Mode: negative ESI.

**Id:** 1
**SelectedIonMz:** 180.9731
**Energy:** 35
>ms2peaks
    mz:136.9885 ab:655
    mz:136.9833 ab:2949 <C2HF3NaO2->
    mz:136.8719 ab:2788
    mz:112.9853 ab:9999 <C2F3O2->
    mz:111.9054 ab:646
    mz:102.0031 ab:591
    mz:92.9936 ab:2971
    mz:92.9196 ab:1162
Interpretation: [M-H+HCOONa]- of C2HF3O2, probably Trifluoroacetic acid, O=C(O)C(F)(F)F. This ion alone may not settle the call. Estimated probability 0.73. It comes off at 12.2 min.

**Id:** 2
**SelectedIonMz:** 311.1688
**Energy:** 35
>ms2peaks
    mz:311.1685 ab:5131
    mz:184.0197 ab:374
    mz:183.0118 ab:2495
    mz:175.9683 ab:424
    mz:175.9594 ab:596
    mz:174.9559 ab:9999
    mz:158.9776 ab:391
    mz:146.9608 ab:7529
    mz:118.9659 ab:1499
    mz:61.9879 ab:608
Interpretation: Ion formula probably C17H27O3S-. The call may need more than this one scan. Some main peaks are unassigned, so the spectrum may be mixed. The spectrum may be mixed. It comes off at 12.2 min.

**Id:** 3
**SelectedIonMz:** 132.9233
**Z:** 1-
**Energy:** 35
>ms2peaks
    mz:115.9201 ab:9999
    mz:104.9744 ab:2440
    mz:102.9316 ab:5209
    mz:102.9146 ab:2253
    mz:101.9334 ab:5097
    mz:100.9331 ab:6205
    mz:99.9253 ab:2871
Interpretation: Reads as inorganic or metal-containing ion. Estimated probability 0.80. It comes off at 12.2 min.

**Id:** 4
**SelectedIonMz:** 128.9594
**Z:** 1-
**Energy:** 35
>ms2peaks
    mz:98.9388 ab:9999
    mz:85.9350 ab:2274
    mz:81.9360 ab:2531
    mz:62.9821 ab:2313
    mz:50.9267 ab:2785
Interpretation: Reads as inorganic or metal-containing ion. Estimated probability 0.65. It comes off at 12.3 min.

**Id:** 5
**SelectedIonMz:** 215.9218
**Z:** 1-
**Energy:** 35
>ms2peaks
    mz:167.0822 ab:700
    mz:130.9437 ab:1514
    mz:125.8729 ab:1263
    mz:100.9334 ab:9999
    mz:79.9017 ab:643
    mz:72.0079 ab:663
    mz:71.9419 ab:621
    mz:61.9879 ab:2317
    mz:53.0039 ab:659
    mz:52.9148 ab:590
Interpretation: Reads as inorganic or metal-containing ion. Estimated probability 0.80. It comes off at 12.3 min.

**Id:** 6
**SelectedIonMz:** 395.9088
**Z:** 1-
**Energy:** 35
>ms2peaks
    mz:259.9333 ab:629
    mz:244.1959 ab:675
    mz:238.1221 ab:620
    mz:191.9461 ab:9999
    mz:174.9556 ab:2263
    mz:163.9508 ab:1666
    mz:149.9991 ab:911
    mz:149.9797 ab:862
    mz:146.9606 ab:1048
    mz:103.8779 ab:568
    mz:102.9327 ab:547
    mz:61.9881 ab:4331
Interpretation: Reads as inorganic or metal-containing ion. Estimated probability 0.80. It comes off at 12.3 min.

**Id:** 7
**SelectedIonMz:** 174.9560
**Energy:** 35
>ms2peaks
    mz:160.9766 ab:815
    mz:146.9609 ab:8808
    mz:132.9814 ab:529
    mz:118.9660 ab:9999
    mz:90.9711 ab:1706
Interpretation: Reads as calcium adduct ion (CaC3H3O6-). Estimated probability 0.89. It comes off at 12.3 min.

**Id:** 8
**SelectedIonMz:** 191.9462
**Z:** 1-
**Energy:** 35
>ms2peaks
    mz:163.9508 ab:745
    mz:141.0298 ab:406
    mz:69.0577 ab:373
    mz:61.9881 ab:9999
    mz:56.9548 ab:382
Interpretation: Reads as inorganic or metal-containing ion. A better scan would help confirm this. Estimated probability 0.78. It comes off at 12.3 min.

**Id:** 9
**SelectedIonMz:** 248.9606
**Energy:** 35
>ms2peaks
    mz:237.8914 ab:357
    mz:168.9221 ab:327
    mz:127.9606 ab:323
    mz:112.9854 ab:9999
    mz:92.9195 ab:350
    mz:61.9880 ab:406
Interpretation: Reads as inorganic or metal-containing ion. Estimated probability 0.65. It comes off at 12.3 min.

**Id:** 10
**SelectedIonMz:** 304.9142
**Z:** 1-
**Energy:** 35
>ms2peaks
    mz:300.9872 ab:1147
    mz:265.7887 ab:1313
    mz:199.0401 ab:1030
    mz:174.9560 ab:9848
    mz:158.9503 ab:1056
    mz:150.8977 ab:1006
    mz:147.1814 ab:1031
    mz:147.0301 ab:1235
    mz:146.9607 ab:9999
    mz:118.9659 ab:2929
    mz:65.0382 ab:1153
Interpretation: Reads as inorganic or metal-containing ion. Estimated probability 0.80. It comes off at 12.3 min.

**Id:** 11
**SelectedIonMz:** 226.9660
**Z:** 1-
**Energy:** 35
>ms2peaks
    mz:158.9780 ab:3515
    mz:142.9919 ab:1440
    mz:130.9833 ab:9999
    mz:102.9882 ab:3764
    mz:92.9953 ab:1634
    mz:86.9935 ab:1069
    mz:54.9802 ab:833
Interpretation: Reads as inorganic or metal-containing ion. A better scan would help confirm this. Estimated probability 0.78. It comes off at 12.3 min.

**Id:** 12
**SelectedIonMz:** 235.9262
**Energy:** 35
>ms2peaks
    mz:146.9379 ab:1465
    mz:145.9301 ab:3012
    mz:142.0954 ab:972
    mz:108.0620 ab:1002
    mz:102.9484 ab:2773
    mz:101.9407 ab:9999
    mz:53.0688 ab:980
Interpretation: Reads as inorganic or metal-containing ion. Estimated probability 0.80. It comes off at 12.3 min.

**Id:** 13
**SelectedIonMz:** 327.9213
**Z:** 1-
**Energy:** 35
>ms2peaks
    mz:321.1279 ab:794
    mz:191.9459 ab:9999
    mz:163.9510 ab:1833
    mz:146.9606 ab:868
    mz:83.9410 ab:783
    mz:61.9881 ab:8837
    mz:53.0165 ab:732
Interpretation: Reads as inorganic or metal-containing ion. Estimated probability 0.80. It comes off at 12.3 min.

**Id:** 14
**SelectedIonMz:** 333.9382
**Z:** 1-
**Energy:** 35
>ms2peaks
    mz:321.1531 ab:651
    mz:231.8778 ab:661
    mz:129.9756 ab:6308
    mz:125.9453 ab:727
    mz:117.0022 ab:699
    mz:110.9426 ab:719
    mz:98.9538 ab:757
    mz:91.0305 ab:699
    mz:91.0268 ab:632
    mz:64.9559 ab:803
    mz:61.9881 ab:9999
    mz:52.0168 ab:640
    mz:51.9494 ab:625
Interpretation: Reads as salt cluster ion (C4NO7F6Na2-). A better scan would help confirm this. Estimated probability 0.95. It comes off at 12.3 min.

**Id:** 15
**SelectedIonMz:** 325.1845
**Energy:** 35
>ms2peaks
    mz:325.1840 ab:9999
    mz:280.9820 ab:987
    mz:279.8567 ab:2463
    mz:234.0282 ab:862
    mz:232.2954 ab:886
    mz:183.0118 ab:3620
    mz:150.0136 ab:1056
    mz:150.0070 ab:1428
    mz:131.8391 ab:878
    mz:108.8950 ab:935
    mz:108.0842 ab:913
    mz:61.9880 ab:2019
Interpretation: Ion formula probably C18H29O3S-. A better scan would help confirm this. It comes off at 12.3 min.

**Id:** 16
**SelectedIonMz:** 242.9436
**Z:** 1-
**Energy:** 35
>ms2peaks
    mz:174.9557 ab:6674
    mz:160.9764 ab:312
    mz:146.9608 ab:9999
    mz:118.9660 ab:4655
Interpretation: Reads as inorganic or metal-containing ion. Estimated probability 0.80. It comes off at 12.3 min.

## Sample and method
Source: Vibrio cholerae
Instrument: Thermo Fusion Orbitrap
Study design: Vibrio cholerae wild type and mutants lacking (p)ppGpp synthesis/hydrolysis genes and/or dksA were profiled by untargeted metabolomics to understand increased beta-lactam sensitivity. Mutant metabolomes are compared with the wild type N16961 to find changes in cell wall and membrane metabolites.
Material: bacterial cells
Strain: N16961 background
Method: rp neg
Sample: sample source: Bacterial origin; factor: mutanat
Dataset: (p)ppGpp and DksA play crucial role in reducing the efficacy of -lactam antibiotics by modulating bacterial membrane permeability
